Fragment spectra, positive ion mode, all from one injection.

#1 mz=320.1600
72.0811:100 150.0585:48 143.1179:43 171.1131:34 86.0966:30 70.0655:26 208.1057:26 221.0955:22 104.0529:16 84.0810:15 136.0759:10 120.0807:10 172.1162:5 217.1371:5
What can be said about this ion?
Ion formula probably C16H22N3O4+. This ion alone may not settle the call. Confidence 0.66. Retention 72 s.

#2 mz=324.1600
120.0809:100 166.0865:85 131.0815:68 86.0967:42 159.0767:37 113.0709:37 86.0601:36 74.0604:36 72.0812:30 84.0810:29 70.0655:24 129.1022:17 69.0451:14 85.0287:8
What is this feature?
Fragments with one fitting formula: 131.0815 C5H11N2O2+, 120.0809 C8H10N+, 86.0967 C5H12N+. Often a marker: 120.0809 (phenylalanine immonium), 86.0967 (leucine or isoleucine immonium); isomers are possible. Retention 74 s.

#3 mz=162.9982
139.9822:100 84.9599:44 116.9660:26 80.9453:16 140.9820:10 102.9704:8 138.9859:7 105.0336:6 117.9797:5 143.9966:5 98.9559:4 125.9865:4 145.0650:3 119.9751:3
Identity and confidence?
Reads as inorganic or metal-containing ion. A better scan would help confirm this. Confidence 0.78. Retention 74 s.

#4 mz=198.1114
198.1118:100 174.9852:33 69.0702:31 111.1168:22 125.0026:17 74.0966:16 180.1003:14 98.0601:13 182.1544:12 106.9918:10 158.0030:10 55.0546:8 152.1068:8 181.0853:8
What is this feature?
Losses from the precursor: NH3 to 181.0853, H2O to 180.1003, CH2O2 to 152.1068. Ion formula probably C10H16NO3+. Confidence 0.78. Retention 71 s.

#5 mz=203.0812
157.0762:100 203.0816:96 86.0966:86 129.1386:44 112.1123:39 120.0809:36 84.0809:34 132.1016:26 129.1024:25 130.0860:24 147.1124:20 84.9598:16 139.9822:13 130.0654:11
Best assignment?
Losses from the precursor: CH2O2 to 157.0762. Ion formula probably C11H11N2O2+. A better scan would help confirm this. Much of the strong signal is not assigned to this ion. Retention 69 s.

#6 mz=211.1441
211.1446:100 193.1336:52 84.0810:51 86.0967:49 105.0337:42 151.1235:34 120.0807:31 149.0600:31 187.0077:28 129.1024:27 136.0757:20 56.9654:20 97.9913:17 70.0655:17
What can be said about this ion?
Losses from the precursor: H2O to 193.1336, C2H4O2 to 151.1235, C3H9NO2 to 120.0807. Assigned ions: 193.1336 C11H17N2O+, 84.0810 C5H10N+. Ion formula probably C11H19N2O2+. Confidence 0.54. Retention 74 s.

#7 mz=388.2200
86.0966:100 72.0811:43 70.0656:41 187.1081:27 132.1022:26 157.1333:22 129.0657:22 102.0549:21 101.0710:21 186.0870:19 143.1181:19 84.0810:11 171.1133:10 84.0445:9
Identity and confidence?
Ion formula probably C16H30N5O6+. This spectrum alone may not be enough to confirm it. Confidence 0.66. Retention 71 s.
Candidates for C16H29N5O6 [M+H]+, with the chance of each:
- Gln-Gln-Leu, CC(C)CC(NC(=O)C(CCC(N)=O)NC(=O)C(N)CCC(N)=O)C(=O)O 0.27
- Gln-Gln-Ile, CCC(C)C(NC(=O)C(CCC(N)=O)NC(=O)C(N)CCC(N)=O)C(=O)O 0.06
- something else 0.67

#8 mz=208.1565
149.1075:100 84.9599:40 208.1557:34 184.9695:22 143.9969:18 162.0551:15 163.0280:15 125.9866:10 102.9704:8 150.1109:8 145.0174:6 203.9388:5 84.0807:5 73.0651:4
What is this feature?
Ion formula probably C10H18N5+. This spectrum alone may not be enough to confirm it. Retention 72 s.

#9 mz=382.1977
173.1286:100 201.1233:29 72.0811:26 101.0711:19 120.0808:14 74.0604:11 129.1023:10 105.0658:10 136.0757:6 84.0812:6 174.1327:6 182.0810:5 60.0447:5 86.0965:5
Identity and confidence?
Peaks explained: 201.1233 C9H17N2O3+, 173.1286 C8H17N2O2+, 120.0808 C8H10N+, 101.0711 C4H9N2O+, 74.0604 C3H8NO+, 72.0811 C4H10N+. Tentatively Thr-Val-Tyr, CC(C)C(NC(=O)C(N)C(C)O)C(=O)NC(Cc1ccc(O)cc1)C(=O)O or a related isomer (C18H27N3O6, [M+H]+). Confidence 0.52. Retention 71 s.
Candidates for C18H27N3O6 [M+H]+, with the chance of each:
- Thr-Val-Tyr, CC(C)C(NC(=O)C(N)C(C)O)C(=O)NC(Cc1ccc(O)cc1)C(=O)O 0.20
- Val-Thr-Tyr, CC(C)C(N)C(=O)NC(C(=O)NC(Cc1ccc(O)cc1)C(=O)O)C(C)O 0.05
- Ser-Ile-Tyr, CCC(C)C(NC(=O)C(N)CO)C(=O)NC(Cc1ccc(O)cc1)C(=O)O 0.05
- something else 0.70

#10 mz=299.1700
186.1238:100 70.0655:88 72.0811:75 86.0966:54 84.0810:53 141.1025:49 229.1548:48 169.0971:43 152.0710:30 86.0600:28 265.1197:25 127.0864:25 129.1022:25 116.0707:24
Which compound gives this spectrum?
Fragments with one fitting formula: 86.0966 C5H12N+, 72.0811 C4H10N+, 70.0655 C4H8N+. Often a marker: 86.0966 (leucine or isoleucine immonium), 70.0655 (proline immonium); isomers are possible. Candidate ion formulas, none certain: C13H23N4O4+ (score 0.74, explains 92%). The first would be C13H22N4O4 as [M+H]+. Retention 74 s.

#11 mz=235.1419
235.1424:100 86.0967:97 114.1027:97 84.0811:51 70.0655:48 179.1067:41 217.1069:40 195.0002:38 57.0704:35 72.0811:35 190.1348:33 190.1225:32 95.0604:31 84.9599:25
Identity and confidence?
Fragments with one fitting formula: 86.0967 C5H12N+, 84.0811 C5H10N+, 70.0655 C4H8N+. Often a marker: 86.0967 (leucine or isoleucine immonium), 84.0811 (lysine or pipecolate immonium), 70.0655 (proline immonium); isomers are possible. Retention 69 s.

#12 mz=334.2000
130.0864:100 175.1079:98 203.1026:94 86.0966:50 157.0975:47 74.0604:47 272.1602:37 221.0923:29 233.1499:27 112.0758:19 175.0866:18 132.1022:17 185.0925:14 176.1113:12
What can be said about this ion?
Peaks explained: 203.1026 C8H15N2O4+, 175.1079 C7H15N2O3+, 130.0864 C6H12NO2+, 86.0966 C5H12N+. Tentatively Thr-Thr-Leu, CC(C)CC(NC(=O)C(NC(=O)C(N)C(C)O)C(C)O)C(=O)O or a related isomer (C14H27N3O6, [M+H]+). Confidence 0.51. Retention 69 s.
Candidates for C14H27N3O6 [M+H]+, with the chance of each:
- Thr-Thr-Leu, CC(C)CC(NC(=O)C(NC(=O)C(N)C(C)O)C(C)O)C(=O)O 0.19
- Thr-Thr-Ile, CCC(C)C(NC(=O)C(NC(=O)C(N)C(C)O)C(C)O)C(=O)O 0.07
- something else 0.74

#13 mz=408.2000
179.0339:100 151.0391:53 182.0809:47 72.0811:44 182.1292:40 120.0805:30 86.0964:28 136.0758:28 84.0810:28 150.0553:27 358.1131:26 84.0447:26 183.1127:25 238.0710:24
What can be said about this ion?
Ion formula probably C16H30N3O9+. A better scan would help confirm this. Confidence 0.51. Retention 70 s.

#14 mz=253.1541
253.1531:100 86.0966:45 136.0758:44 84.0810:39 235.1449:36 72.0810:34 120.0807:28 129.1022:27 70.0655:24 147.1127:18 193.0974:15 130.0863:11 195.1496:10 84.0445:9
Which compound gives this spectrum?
Main product ions: 136.0758 C8H10NO+, 129.1022 C6H13N2O+, 120.0807 C8H10N+, 86.0966 C5H12N+, 84.0810 C5H10N+, 72.0810 C4H10N+. Ion formula probably C11H22N2NaO3+. Confidence 0.50. Retention 72 s.

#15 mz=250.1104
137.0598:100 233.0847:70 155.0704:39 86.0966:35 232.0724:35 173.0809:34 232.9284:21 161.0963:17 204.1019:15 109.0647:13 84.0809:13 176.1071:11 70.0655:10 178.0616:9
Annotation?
Losses from the precursor: NH3 to 233.0847. Fragments: 233.0847 C10H17O4S+, 173.0809 C8H13O4+, 155.0704 C8H11O3+, 137.0598 C8H9O2+, 109.0647 C7H9O+. Ion formula probably C10H20NO4S+. Confidence 0.87. Retention 75 s.

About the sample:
Sample origin: Rattus norvegicus
Acquired on: Q Exactive
Material: feces
Study: ONR RatStudy
Keywords: Sleep Deprivation
Accession: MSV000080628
